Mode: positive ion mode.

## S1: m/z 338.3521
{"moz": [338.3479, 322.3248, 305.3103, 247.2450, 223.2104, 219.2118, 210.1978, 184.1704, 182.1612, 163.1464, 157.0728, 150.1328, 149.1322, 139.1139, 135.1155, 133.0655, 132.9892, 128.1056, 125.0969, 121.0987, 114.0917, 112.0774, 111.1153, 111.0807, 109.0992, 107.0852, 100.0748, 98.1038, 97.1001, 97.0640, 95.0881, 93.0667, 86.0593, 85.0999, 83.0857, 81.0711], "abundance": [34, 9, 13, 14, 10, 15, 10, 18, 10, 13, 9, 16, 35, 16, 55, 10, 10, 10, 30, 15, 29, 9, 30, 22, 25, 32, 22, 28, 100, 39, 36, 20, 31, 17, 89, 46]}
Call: By mass alone: 125.0969 C8H13O+, 114.0917 C6H12NO+, 111.0807 C7H11O+, 107.0852 C8H11+, 97.1001 C7H13+, 86.0593 C4H8NO+, 83.0857 C6H11+. No formula scored well. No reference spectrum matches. tR 6.4 min.

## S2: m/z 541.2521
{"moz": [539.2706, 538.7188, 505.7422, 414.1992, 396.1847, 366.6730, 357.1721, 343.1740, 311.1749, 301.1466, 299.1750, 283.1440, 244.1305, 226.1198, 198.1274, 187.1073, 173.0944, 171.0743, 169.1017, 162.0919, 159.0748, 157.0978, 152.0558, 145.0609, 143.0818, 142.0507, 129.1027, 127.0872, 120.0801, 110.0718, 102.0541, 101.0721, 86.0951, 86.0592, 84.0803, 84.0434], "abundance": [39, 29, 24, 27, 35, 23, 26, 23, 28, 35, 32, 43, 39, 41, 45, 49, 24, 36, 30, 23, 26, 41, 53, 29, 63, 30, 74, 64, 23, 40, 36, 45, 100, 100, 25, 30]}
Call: By mass alone: 169.1017 C13H13+, 129.1027 C6H13N2O+, 127.0872 C6H11N2O+, 120.0801 C8H10N+, 102.0541 C4H8NO2+, 86.0592 C4H8NO+, 84.0803 C5H10N+. Possible markers: 120.0801 (phenylalanine immonium), 84.0803 (lysine or pipecolate immonium). No formula scored well. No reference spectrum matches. tR 2.2 min.

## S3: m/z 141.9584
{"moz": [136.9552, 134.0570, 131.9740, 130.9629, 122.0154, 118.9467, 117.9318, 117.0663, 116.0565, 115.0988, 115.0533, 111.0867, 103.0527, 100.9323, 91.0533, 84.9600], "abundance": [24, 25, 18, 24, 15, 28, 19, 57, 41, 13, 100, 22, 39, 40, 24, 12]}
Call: No formula scored well. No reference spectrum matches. tR 2.0 min.

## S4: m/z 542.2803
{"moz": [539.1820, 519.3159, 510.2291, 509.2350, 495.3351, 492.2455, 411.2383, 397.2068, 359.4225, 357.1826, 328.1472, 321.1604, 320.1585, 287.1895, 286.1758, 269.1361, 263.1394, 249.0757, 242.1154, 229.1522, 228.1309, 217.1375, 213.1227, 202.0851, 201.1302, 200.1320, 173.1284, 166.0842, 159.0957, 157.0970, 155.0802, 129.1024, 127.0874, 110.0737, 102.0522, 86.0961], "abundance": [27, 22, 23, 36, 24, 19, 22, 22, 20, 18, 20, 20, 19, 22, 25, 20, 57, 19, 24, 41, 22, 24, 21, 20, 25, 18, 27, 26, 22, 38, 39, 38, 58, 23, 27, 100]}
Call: By mass alone: 129.1024 C6H13N2O+, 86.0961 C5H12N+. Possible markers: 86.0961 (leucine or isoleucine immonium). No formula scored well. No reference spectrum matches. tR 2.6 min.

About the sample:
Acquired on: maXis
Run type: medium control
Time: 72 h anaerobic incubation
Extract: methanol
Method: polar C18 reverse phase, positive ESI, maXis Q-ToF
Medium: fecal culture medium with bile salts
Strain: Peptoniphilus sp. F0141
Study: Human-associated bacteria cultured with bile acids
